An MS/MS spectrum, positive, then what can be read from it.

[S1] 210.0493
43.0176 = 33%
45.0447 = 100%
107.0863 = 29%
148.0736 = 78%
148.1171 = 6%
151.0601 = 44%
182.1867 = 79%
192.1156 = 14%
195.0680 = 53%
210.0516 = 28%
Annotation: Small ions: 43.0176 C2H3O+. Formula: undetermined. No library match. Retention 1065 s.

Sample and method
Sample origin: Homo sapiens
Mass spectrometer: 6545 Q-TOF LC/MS
Run details: dose: 2 uL injection
Title: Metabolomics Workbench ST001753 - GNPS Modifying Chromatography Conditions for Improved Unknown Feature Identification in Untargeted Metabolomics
